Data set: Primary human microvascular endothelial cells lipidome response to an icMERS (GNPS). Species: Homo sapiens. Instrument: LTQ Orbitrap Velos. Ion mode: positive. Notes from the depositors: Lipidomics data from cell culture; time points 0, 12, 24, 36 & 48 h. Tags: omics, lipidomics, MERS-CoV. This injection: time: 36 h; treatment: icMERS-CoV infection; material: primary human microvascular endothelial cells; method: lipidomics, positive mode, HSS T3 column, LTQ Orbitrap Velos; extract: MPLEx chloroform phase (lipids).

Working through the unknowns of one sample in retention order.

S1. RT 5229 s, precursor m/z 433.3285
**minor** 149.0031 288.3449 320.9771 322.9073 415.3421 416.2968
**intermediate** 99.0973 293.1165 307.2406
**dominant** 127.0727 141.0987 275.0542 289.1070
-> Best ion formula, uncertain: C27H45O4+. This scan alone may not settle the call. Much of the strong signal is not assigned to this ion.

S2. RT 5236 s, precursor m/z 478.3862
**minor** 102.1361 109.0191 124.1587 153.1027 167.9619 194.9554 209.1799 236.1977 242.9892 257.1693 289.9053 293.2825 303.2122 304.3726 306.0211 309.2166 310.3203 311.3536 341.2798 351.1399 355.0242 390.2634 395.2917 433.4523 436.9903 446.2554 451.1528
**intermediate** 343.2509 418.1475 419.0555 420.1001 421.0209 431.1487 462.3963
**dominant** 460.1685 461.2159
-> Best ion formula, uncertain: C29H52NO4+. This scan alone may not settle the call. Much of the strong signal is not assigned to this ion.

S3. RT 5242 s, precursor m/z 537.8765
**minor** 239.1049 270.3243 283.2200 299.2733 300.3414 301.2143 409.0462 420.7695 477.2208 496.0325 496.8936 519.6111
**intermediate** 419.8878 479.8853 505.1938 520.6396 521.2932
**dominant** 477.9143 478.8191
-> Reads as inorganic or metal-containing ion. This scan alone may not settle the call.

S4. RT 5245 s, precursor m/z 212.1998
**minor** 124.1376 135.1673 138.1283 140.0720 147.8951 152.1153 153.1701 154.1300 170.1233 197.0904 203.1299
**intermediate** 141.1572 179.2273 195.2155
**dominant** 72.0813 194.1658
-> Best ion formula, uncertain: C13H26NO+.
Peak formulas, by exact mass: 72.0813 C4H10N+ (loss of C9H16O)

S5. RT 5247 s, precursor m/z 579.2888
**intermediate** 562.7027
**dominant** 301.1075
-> Best ion formula, uncertain: C32H44NaO8+. This scan alone may not settle the call.
Peak formulas, by exact mass: 301.1075 C17H17O5+

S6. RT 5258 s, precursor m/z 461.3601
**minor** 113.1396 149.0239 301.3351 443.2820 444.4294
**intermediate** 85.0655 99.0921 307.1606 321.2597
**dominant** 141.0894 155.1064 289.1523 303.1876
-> By mass alone: 155.1064 C9H15O2+, 99.0921 C5H11N2+. No confident formula. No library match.

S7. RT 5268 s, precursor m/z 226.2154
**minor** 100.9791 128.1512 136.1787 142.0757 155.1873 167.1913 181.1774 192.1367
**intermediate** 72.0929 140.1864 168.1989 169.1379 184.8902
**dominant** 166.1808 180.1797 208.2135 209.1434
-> Best ion formula, uncertain: C14H28NO+. Another ion of the same compound would help confirm this. Much of the strong signal is not assigned to this ion.

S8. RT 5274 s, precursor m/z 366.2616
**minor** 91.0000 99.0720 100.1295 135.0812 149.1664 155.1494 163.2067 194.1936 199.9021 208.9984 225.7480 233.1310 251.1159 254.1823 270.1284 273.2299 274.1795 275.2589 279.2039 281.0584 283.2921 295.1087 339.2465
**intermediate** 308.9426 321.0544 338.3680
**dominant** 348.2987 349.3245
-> Best ion formula, uncertain: C21H36NO4+. This scan alone may not settle the call. Much of the strong signal is not assigned to this ion.

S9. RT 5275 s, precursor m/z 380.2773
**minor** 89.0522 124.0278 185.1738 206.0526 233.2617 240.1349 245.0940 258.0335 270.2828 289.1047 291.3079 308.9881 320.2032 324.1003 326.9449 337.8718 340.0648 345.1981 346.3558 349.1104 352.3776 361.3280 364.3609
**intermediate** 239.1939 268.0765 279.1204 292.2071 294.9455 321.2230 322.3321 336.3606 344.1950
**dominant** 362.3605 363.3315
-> Best ion formula, uncertain: C22H38NO4+. Much of the strong signal is not assigned to this ion.

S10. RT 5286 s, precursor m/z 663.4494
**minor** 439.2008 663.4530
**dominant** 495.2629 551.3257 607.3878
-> [M+H]+ of C42H63O4P; probably Tris(2,4-di-tert-butylphenyl)phosphate, CC(C)(C)c1ccc(OP(=O)(Oc2ccc(C(C)(C)C)cc2C(C)(C)C)Oc2ccc(C(C)(C)C)cc2C(C)(C)C)c(C(C)(C)C)c1 or a near isomer. Likely class: Organic phosphoric acids and derivatives.
Peak formulas, by exact mass: 663.4530 C42H64O4P+ (precursor); 607.3878 C38H56O4P+ (loss of C4H8); 551.3257 C34H48O4P+ (loss of C8H16); 495.2629 C30H40O4P+ (loss of C12H24); 439.2008 C26H32O4P+
Structure candidates for C42H63O4P [M+H]+, most likely first: Tris(2,4-di-tert-butylphenyl)phosphate, CC(C)(C)c1ccc(OP(=O)(Oc2ccc(C(C)(C)C)cc2C(C)(C)C)Oc2ccc(C(C)(C)C)cc2C(C)(C)C)c(C(C)(C)C)c1: 0.43; tris(3,5-ditert-butylphenyl) phosphate, CC(C)(C)c1cc(OP(=O)(Oc2cc(C(C)(C)C)cc(C(C)(C)C)c2)Oc2cc(C(C)(C)C)cc(C(C)(C)C)c2)cc(C(C)(C)C)c1: 0.04; something else: 0.53

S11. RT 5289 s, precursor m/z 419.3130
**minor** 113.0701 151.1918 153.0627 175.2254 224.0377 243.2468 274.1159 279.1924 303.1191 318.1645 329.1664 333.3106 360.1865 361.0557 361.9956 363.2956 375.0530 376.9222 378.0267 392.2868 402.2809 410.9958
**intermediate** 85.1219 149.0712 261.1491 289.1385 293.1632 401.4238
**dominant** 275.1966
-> Best ion formula, uncertain: C26H43O4+. This scan alone may not settle the call. Much of the strong signal is not assigned to this ion.

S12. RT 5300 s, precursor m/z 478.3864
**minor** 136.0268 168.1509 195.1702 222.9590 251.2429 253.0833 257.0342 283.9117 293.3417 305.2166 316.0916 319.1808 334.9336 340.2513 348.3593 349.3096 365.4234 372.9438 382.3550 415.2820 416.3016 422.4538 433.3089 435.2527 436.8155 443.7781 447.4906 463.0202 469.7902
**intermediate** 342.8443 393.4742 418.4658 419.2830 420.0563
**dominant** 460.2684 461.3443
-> Best ion formula, uncertain: C29H52NO4+. This scan alone may not settle the call. Much of the strong signal is not assigned to this ion.

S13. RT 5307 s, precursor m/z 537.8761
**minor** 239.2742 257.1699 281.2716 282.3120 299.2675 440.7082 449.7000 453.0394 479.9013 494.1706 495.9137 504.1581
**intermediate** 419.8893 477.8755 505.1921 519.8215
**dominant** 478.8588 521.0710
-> Reads as inorganic or metal-containing ion. This scan alone may not settle the call.

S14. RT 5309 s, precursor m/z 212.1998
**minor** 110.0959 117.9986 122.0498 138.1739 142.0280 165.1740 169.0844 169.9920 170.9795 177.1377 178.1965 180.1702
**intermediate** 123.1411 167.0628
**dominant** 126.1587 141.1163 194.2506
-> Best ion formula, uncertain: C13H26NO+. This scan alone may not settle the call. Much of the strong signal is not assigned to this ion.

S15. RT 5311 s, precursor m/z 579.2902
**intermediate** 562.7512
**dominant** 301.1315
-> Best ion formula, uncertain: C32H44NaO8+. This scan alone may not settle the call. Much of the strong signal is not assigned to this ion.

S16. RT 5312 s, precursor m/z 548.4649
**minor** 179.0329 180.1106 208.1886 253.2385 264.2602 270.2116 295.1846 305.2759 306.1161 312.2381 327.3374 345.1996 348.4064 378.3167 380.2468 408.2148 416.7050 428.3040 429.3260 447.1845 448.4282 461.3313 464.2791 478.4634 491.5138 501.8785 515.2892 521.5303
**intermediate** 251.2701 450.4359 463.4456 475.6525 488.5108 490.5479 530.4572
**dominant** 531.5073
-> Best ion formula, uncertain: C34H62NO4+. Much of the strong signal is not assigned to this ion.
